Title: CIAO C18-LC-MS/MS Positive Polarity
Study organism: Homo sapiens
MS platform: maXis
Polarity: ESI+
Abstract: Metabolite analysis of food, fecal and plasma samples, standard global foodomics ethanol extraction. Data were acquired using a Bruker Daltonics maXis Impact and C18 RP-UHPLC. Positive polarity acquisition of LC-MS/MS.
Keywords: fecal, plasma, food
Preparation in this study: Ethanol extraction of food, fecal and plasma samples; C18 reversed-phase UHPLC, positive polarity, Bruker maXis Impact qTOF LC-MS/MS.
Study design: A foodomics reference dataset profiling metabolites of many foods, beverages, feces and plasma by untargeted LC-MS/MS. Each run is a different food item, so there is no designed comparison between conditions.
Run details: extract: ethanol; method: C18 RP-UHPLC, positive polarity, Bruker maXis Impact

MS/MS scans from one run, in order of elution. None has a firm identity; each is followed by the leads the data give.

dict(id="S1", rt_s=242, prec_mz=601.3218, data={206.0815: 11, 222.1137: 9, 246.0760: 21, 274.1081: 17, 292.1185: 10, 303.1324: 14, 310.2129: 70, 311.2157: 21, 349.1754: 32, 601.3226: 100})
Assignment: Unassigned.

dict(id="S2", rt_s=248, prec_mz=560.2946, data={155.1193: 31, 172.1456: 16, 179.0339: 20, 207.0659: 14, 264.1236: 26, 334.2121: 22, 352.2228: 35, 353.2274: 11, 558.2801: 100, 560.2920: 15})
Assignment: Fragments with one fitting formula: 155.1193 C8H15N2O+.

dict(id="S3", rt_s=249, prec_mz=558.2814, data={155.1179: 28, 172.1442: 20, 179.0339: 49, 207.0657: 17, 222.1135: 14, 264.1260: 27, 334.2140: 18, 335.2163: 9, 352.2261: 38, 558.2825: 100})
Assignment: Ion formula probably C29H40N3O8+. Estimated probability 0.52.
Candidates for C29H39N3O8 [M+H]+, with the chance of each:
  N(1),N(8)-bis(sinapoyl)-spermidine, COc1cc(C=CC(=O)NCCCCNCCCNC(=O)C=Cc2cc(OC)c(O)c(OC)c2)cc(OC)c1O: 39%
  not listed: 61%
Peak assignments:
  558.2825 C29H40N3O8+ precursor
  334.2140 C18H28N3O3+
  264.1260 C17H16N2O+•
  222.1135 C12H16NO3+
  207.0657 C11H11O4+
  179.0339 C9H7O4+
  172.1442 C8H18N3O+
  155.1179 C8H15N2O+

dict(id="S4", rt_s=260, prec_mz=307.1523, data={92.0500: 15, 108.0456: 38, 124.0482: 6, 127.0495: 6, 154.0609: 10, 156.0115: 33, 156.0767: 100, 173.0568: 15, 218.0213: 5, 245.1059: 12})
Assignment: Ion formula probably C12H23N2O7+. This spectrum alone may not be enough to confirm it.

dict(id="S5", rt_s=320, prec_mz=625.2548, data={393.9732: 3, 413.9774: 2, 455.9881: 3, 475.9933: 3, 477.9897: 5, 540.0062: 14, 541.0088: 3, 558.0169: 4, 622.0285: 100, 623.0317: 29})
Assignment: Ion formula probably C36H37N2O8+. Some main peaks are unassigned, so the spectrum may be mixed.

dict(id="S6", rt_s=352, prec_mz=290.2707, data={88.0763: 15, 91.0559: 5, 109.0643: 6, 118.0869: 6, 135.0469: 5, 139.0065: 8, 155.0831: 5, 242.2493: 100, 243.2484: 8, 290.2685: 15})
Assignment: Likely formula C16H35NO3 ([M+H]+, ion C16H36NO3+). Estimated probability 0.79.
Candidates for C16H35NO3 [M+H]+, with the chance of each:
  N,N-bis(2-hydroxyethyl)dodecan-1-amine oxide, CCCCCCCCCCCC[N+]([O-])(CCO)CCO: 46%
  not listed: 54%
Peak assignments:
  290.2685 C16H36NO3+ precursor
  242.2493 C15H32NO+
  118.0869 C5H12NO2+
  109.0643 C7H9O+
  88.0763 C4H10NO+

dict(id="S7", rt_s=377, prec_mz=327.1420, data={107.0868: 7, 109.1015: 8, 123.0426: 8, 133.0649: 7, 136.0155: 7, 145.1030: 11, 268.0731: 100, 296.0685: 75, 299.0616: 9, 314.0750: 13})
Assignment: Ion formula probably C14H24NaO7+. This spectrum alone may not be enough to confirm it. Some main peaks are unassigned, so the spectrum may be mixed.

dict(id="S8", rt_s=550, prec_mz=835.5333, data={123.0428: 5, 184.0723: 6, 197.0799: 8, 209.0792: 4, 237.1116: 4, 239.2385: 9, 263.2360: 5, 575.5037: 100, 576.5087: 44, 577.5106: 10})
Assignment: Tentatively the lipid PI 34:2 (C43H79O13P, [M+H]+). Estimated probability 0.61.
Peak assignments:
  575.5037 C37H67O4+
  239.2385 C16H31O+

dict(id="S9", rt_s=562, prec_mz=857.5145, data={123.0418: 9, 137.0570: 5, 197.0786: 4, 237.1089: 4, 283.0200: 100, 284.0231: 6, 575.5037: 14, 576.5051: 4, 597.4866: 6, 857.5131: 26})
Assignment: Likely formula C43H79O13P ([M+Na]+, ion C43H79NaO13P+). Likely class: Glycerophospholipids. This scan alone may not settle the call. Estimated probability 0.92.
Peak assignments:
  857.5131 C43H79NaO13P+ precursor
  283.0200 C6H13NaO9P+
  197.0786 C8H14NaO4+

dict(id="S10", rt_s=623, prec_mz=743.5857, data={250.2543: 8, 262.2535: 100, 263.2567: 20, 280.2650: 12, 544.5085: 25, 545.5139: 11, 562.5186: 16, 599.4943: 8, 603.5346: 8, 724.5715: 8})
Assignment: Probably HexCer 36:2;O3, C42H79NO9, as [M+H]+. What was isolated is the M+1 isotope of that ion. Estimated probability 0.87.

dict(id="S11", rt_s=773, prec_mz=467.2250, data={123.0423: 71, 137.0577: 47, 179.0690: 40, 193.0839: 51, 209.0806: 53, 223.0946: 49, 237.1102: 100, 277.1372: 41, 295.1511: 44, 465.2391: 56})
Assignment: Not annotated.
